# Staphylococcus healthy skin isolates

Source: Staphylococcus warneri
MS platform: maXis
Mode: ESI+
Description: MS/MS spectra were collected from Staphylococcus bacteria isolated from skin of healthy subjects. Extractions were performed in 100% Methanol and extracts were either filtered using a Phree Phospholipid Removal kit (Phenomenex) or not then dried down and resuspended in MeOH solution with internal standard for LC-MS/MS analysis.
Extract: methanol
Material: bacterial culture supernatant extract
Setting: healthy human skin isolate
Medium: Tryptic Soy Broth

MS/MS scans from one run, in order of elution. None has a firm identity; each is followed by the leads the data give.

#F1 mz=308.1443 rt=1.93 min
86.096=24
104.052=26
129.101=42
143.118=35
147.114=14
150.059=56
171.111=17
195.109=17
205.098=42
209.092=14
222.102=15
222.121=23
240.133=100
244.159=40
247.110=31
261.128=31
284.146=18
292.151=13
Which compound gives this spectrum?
Small ions: 86.096 C5H12N+. Possible markers: 86.096 (leucine or isoleucine immonium).

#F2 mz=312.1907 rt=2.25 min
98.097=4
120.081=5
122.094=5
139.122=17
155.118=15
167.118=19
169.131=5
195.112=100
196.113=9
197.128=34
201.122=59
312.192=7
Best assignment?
Ranked ion formulas (unconfirmed): C15H26N3O4+, score 0.42.

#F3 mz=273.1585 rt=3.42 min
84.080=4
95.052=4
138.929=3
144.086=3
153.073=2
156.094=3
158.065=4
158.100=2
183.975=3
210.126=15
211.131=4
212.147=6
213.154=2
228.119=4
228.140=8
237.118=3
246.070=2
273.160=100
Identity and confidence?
Best ion formula, uncertain: C16H21N2O2+.

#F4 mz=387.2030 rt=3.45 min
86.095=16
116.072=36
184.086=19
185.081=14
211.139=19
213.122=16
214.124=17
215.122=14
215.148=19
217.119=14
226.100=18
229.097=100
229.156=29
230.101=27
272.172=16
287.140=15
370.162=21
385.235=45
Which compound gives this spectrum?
Small ions: 116.072 C5H10NO2+, 86.095 C5H12N+. Possible markers: 86.095 (leucine or isoleucine immonium).

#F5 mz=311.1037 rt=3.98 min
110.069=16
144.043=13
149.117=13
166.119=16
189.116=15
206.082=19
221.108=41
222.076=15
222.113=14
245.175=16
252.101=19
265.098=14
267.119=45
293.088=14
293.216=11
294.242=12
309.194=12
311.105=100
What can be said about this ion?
Precursor loses CH2O2 to 265.098. Small ions: 149.117 C7H17O3+.

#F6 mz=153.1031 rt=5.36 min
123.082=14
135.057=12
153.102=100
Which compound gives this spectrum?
Best ion formula, uncertain: C8H13N2O+. This scan alone may not settle the call.

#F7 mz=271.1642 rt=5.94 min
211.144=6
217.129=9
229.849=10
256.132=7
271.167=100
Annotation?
Best ion formula, uncertain: C16H24NaO2+. This ion alone may not settle the call.

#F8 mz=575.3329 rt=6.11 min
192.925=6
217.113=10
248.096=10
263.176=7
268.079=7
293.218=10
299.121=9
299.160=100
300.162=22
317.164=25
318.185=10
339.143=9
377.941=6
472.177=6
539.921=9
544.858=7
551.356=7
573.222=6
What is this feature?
Best ion formula, uncertain: C34H48NaO6+. This ion alone may not settle the call. (p = 0.54)

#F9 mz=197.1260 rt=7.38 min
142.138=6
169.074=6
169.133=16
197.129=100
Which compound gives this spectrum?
Likely formula C10H16N2O2 ([M+H]+, ion C10H17N2O2+). This scan alone may not settle the call. (p = 0.77).
Fragment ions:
- 169.133 C9H17N2O+ (CO lost)
- 197.129 C10H17N2O2+ precursor

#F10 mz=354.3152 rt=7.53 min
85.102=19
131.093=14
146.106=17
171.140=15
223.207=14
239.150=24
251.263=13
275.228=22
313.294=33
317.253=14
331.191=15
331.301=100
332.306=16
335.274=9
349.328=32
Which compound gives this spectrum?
Small ions: 171.140 C10H19O2+, 85.102 C6H13+.
